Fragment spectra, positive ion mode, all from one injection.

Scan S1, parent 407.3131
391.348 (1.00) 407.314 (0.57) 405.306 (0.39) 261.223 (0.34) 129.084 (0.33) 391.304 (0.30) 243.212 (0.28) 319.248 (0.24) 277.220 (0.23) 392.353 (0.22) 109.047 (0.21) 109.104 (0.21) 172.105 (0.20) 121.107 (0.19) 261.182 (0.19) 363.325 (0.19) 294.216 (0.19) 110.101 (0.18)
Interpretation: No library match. Formula: undetermined. Losses from the precursor: CO2 to 363.325. Retention 7.4 min.

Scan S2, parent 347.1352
185.081 (1.00) [C9H13O4+] 345.159 (0.18) 153.056 (0.11) [C8H9O3+] 170.060 (0.09) 186.072 (0.08) 156.079 (0.07) 224.060 (0.07) 328.190 (0.06)
Interpretation: Best ion formula, uncertain: C15H23O9+. Retention 2.3 min.

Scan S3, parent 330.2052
149.062 (1.00) [C9H9O2+] 163.076 (0.35) [C10H11O2+] 330.201 (0.16) 164.083 (0.08) 293.218 (0.07) 150.067 (0.07)
Interpretation: Best ion formula, uncertain: C20H28NO3+. Retention 5.7 min.

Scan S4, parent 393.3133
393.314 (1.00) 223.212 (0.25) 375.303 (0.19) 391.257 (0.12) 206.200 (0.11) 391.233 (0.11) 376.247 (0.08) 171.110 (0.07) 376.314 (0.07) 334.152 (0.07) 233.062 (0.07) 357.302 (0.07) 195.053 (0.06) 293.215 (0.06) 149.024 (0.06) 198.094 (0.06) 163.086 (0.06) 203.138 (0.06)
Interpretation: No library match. Formula: undetermined. Losses from the precursor: H2O to 375.303. Retention 4.8 min.

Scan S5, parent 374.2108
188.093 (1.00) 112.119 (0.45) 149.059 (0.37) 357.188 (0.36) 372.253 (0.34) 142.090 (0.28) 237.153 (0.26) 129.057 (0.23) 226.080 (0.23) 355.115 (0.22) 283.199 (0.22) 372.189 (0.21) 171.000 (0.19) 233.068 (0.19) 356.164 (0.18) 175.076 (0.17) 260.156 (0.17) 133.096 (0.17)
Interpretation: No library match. Formula: undetermined. Losses from the precursor: NH3 to 357.188. Retention 2.8 min.

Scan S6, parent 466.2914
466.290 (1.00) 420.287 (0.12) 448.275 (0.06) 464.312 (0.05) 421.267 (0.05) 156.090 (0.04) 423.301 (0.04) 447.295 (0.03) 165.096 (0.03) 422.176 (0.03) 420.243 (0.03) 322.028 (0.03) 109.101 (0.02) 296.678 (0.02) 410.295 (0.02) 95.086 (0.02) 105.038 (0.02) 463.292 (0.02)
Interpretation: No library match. Formula: undetermined. Losses from the precursor: CH2O2 to 420.287. Retention 3.7 min.

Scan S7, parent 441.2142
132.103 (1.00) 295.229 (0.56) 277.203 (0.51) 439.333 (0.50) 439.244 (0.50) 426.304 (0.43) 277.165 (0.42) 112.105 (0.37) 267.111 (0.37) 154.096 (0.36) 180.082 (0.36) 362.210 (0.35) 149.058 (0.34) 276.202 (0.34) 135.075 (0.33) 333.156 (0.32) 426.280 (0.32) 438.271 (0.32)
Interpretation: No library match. Formula: undetermined. Retention 4.1 min.

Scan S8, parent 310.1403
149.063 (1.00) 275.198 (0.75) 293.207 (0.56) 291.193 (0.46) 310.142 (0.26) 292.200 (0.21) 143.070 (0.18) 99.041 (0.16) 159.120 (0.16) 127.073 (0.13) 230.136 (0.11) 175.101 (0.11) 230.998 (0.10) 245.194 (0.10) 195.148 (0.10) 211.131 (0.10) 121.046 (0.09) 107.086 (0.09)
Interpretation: Best ion formula, uncertain: C19H20NO3+. This spectrum alone may not be enough to confirm it. Some main peaks are unassigned, so the spectrum may be mixed. Retention 4.2 min.

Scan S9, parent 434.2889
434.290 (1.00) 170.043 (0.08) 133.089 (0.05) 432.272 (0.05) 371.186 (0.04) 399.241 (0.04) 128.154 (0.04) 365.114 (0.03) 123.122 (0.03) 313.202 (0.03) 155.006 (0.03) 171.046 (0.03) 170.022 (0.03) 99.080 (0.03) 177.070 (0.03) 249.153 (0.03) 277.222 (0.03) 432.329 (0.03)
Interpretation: Composition C23H41NNaO5+; not identified further. Another ion of the same compound would help confirm this. Retention 6.6 min.

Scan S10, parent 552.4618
552.460 (1.00) [C33H62NO5+ (precursor)] 240.196 (0.57) [C14H26NO2+] 295.264 (0.34) [C19H35O2+] 170.117 (0.31) [C9H16NO2+] 298.229 (0.29) 295.231 (0.27) 277.216 (0.22) [C18H29O2+] 550.437 (0.20) 278.201 (0.19) 316.250 (0.18) [C17H34NO4+] 293.191 (0.16) [C21H25O+] 296.209 (0.15) 293.244 (0.14) 233.225 (0.13) [C17H29+] 95.087 (0.13) [C7H11+] 212.206 (0.12) 241.185 (0.12) 113.135 (0.12)
Interpretation: Best ion formula, uncertain: C33H62NO5+. Another ion of the same compound would help confirm this. Retention 8.5 min.

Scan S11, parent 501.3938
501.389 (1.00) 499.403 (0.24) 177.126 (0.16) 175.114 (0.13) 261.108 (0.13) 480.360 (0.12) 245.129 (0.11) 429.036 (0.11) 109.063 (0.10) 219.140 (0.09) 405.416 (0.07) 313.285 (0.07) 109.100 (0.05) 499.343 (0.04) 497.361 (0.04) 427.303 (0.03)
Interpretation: Best ion formula, uncertain: C30H54NaO4+. Another ion of the same compound would help confirm this. Retention 9.0 min.

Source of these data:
Species: Homo sapiens
Mass spectrometer: maXis
Clinical group: deceased
Extract: 80% methanol
Method: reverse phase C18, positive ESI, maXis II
Material: skin swab
Treatment: decomposition of donor body outdoors
Data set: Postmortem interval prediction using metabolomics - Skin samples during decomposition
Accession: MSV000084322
